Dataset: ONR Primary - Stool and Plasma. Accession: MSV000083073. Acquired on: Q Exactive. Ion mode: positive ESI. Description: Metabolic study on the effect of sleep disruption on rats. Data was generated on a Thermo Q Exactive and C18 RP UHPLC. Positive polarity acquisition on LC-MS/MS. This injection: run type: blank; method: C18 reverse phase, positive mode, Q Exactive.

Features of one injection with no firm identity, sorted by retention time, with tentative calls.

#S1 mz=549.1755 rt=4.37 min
Other peaks, below 15%: 121.028 [C7H5O2+], 137.060 [C8H9O2+], 148.047, 157.065 [C11H9O+], 171.045 [C11H7O2+], 173.060 [C11H9O2+], 181.049, 201.055 [C12H9O3+], 207.064, 219.064, 233.081 [C13H13O4+], 237.092 [C16H13O2+], 264.078, 265.085 [C17H13O3+], 276.078, 292.073 [C18H12O4+•], 295.097 [C18H15O4+], 297.115, 309.075 [C18H13O5+], 309.109, 311.089, 312.758, 322.084, 326.111, 355.115
Main peaks, above 15% of base peak: 107.049 [C7H7O+], 133.065 [C9H9O+], 147.044 [C9H7O2+], 167.070 [C9H11O3+], 175.039 [C10H7O3+], 223.060 [C11H11O5+], 277.086 [C18H13O3+], 293.080 [C18H13O4+], 310.084 [C18H14O5+•], 325.107 [C19H17O5+], 337.107 [C20H17O5+]
ID: Likely formula C30H28O10 ([M+H]+, ion C30H29O10+).

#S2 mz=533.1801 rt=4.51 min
Other peaks, below 15%: 50.991, 137.060 [C8H9O2+], 148.047, 153.054 [C8H9O3+], 177.055 [C10H9O3+], 186.985, 187.076 [C12H11O2+], 298.181
Main peaks, above 15% of base peak: 119.049 [C8H7O+], 147.044 [C9H7O2+], 369.134 [C21H21O6+ (loss of C9H8O3)]
ID: Likely formula C30H28O9 ([M+H]+, ion C30H29O9+).

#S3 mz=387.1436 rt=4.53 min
Other peaks, below 15%: 151.039 [C8H7O3+], 167.071 [C9H11O3+], 181.050 [C9H9O4+], 357.135, 387.144 [C21H23O7+ precursor]
Main peaks, above 15% of base peak: 137.060 [C8H9O2+], 191.070 [C11H11O3+ (loss of C10H12O4)]
ID: Likely formula C21H22O7 ([M+H]+, ion C21H23O7+).

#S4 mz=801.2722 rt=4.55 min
Other peaks, below 15%: 113.870, 165.052 [C7H10NaO3+], 245.078 [C12H14NaO4+], 677.675
Main peaks, above 15% of base peak: 175.037 [C8H8NaO3+], 205.047 [C9H10NaO4+], 232.071 [C11H13NaO4+•], 429.150
ID: Tentative composition C41H46NaO15+.

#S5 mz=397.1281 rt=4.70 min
Other peaks, below 15%: 137.060 [C8H9O2+], 143.975, 148.047, 277.085 [C18H13O3+ (loss of C4H8O4)], 322.085, 337.106, 392.009
Main peaks, above 15% of base peak: 147.044 [C9H7O2+], 177.054 [C10H9O3+], 213.054 [C13H9O3+ (loss of C9H12O4)], 365.102 [C21H17O6+ (loss of CH4O)], 397.128 [C22H21O7+ precursor]
ID: Likely formula C22H20O7 ([M+H]+, ion C22H21O7+).

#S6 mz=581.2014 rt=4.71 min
Other peaks, below 15%: 58.081, 91.055 [C7H7+], 93.034 [C6H5O+], 106.042, 119.050 [C8H7O+], 121.065 [C8H9O+], 125.060 [C7H9O2+], 151.075 [C9H11O2+], 167.070 [C9H11O3+], 179.115, 181.049 [C9H9O4+], 196.197, 207.101 [C12H15O3+], 252.962, 307.705, 370.331, 417.152, 440.226, 467.543
Main peaks, above 15% of base peak: 147.044 [C9H7O2+], 149.060 [C9H9O2+], 153.091 [C9H13O2+], 177.055 [C10H9O3+], 181.086 [C10H13O3+], 209.080 [C11H13O4+]
ID: Tentative composition C31H33O11+.

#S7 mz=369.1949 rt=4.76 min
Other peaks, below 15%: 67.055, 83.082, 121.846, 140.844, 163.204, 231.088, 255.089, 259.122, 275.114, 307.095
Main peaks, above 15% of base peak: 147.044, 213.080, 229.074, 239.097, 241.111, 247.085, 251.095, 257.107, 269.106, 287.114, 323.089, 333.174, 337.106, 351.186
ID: Precursor loses H2O to 351.186, 2 H2O to 333.174. Small ions: 67.055 C5H7+. No confident formula. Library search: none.

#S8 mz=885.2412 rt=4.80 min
Other peaks, below 15%: 109.029 [C6H5O2+], 127.039 [C6H7O3+], 149.021 [C6H6NaO3+], 169.049 [C8H9O4+], 178.058, 259.058 [C12H12NaO5+], 329.083, 344.082, 385.090 [C18H18NaO8+]
Main peaks, above 15% of base peak: 145.028 [C9H5O2+], 177.054 [C10H9O3+], 199.037 [C10H8NaO3+], 343.078 [C16H16NaO7+]
ID: Tentatively COc1cc(C=CC(=O)OCC2OC(COC(C)=O)(OC3OC(COC(C)=O)C(O)C(OC(C)=O)C3OC(C)=O)C(OC(=O)C=Cc3ccc(O)c(OC)c3)C2O)ccc1O or a related isomer (C40H46O21, [M+Na]+). Likely class: Carboxylic acids and derivatives.
Candidates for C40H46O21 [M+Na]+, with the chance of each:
  COc1cc(C=CC(=O)OCC2OC(COC(C)=O)(OC3OC(COC(C)=O)C(OC(C)=O)C(O)C3OC(C)=O)C(OC(=O)C=Cc3ccc(O)c(OC)c3)C2O)ccc1O 30%
  COc1cc(C=CC(=O)OCC2OC(COC(C)=O)(OC3OC(COC(C)=O)C(O)C(OC(C)=O)C3OC(C)=O)C(OC(=O)C=Cc3ccc(O)c(OC)c3)C2O)ccc1O 19%
  COc1cc(C=CC(=O)OCC2OC(COC(C)=O)(OC3OC(COC(C)=O)C(OC(C)=O)C(OC(C)=O)C3O)C(OC(=O)C=Cc3ccc(O)c(OC)c3)C2O)ccc1O 12%
  COc1cc(C=CC(=O)OCC2OC(CO)(OC3OC(COC(C)=O)C(OC(C)=O)C(OC(C)=O)C3OC(C)=O)C(OC(=O)C=Cc3ccc(O)c(OC)c3)C2O)ccc1O 6%
  not listed 33%

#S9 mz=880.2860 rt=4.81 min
Other peaks, below 15%: 127.039 [C6H7O3+], 145.028 [C9H5O2+], 178.058, 345.096
Main peaks, above 15% of base peak: 109.029 [C6H5O2+], 169.049 [C8H9O4+], 177.054 [C10H9O3+]
ID: Tentatively COc1cc(C=CC(=O)OCC2OC(COC(C)=O)(OC3OC(COC(C)=O)C(O)C(OC(C)=O)C3OC(C)=O)C(OC(=O)C=Cc3ccc(O)c(OC)c3)C2O)ccc1O or a related isomer (C40H46O21, [M+NH4]+). Likely class: Carboxylic acids and derivatives.
Candidates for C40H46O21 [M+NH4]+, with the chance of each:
  COc1cc(C=CC(=O)OCC2OC(COC(C)=O)(OC3OC(COC(C)=O)C(OC(C)=O)C(O)C3OC(C)=O)C(OC(=O)C=Cc3ccc(O)c(OC)c3)C2O)ccc1O 30%
  COc1cc(C=CC(=O)OCC2OC(COC(C)=O)(OC3OC(COC(C)=O)C(O)C(OC(C)=O)C3OC(C)=O)C(OC(=O)C=Cc3ccc(O)c(OC)c3)C2O)ccc1O 19%
  COc1cc(C=CC(=O)OCC2OC(COC(C)=O)(OC3OC(COC(C)=O)C(OC(C)=O)C(OC(C)=O)C3O)C(OC(=O)C=Cc3ccc(O)c(OC)c3)C2O)ccc1O 9%
  not listed 42%

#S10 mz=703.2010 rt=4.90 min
Other peaks, below 15%: 70.949, 148.048, 153.018 [C7H5O4+], 209.080 [C11H13O4+], 226.176, 315.049 [C16H11O7+], 329.065, 356.378, 477.142
Main peaks, above 15% of base peak: 147.044 [C9H7O2+], 177.054 [C10H9O3+], 331.081 [C17H15O7+]
ID: Tentative composition C37H35O14+.

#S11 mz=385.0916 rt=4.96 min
Other peaks, below 15%: 107.049 [C7H7O+], 125.134, 147.044 [C9H7O2+], 172.160, 189.846, 217.087 [C13H13O3+ (loss of C7H4O5)], 231.066 [C13H11O4+ (loss of C7H6O4)], 284.068 [C16H12O5+•], 315.084, 331.079, 341.065 [C18H13O7+ (loss of C2H4O)], 367.074
Main peaks, above 15% of base peak: 167.070 [C9H11O3+], 385.091 [C20H17O8+ precursor]
ID: Tentative composition C20H17O8+.

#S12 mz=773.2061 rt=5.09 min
Other peaks, below 15%: 147.044 [C9H7O2+], 251.091 [C13H15O5+], 254.877, 284.991, 462.092, 491.121, 564.135
Main peaks, above 15% of base peak: 145.028 [C9H5O2+], 177.055 [C10H9O3+]
ID: Tentative composition C40H37O16+.

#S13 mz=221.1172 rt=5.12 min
Other peaks, below 15%: 91.055 [C7H7+ (loss of C6H10O3)], 105.070 [C8H9+ (loss of C5H8O3)], 119.049 [C8H7O+ (loss of C5H10O2)], 133.101 [C10H13+ (loss of C3H4O3)], 139.039 [C7H7O3+ (loss of C6H10)], 148.048, 161.096 [C11H13O+ (loss of C2H4O2)], 163.111 [C11H15O+ (loss of C2H2O2)], 165.055 [C9H9O3+ (loss of C4H8)], 165.091 [C10H13O2+ (loss of C3H4O)], 193.122 [C12H17O2+ (loss of CO)], 203.142
Main peaks, above 15% of base peak: 147.044 [C9H7O2+ (loss of C4H10O)], 221.117 [C13H17O3+ precursor]
ID: Likely formula C13H16O3 ([M+H]+, ion C13H17O3+).

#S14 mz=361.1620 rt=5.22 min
Other peaks, below 15%: 67.055 [C5H7+], 81.070 [C6H9+], 290.359
Main peaks, above 15% of base peak: 217.083 [C11H14NaO3+ (loss of C7H12O3)], 361.161 [C18H26NaO6+ precursor]
ID: Likely formula C18H26O6 ([M+Na]+, ion C18H26NaO6+).
Candidates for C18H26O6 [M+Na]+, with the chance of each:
  Trimethylolpropane trimethacrylate, C=C(C)C(=O)OCC(CC)(COC(=O)C(=C)C)COC(=O)C(=C)C 25%
  not listed 75%

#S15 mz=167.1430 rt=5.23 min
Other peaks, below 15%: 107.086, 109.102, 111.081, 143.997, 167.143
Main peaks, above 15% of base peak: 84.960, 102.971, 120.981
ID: Composition C11H19O+; not identified further. Some main peaks are unassigned, so the spectrum may be mixed.

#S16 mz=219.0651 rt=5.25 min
Other peaks, below 15%: 85.900, 93.070, 107.086, 119.050 [C8H7O+ (loss of C4H4O3)], 119.086 [C9H11+ (loss of C3O4)], 121.101, 135.117, 145.101, 175.071, 175.088, 176.096, 184.075, 184.092, 197.064, 201.164, 209.845
Main peaks, above 15% of base peak: 147.044 [C9H7O2+ (loss of C3H4O2)], 219.065 [C12H11O4+ precursor]
ID: Tentative composition C12H11O4+.
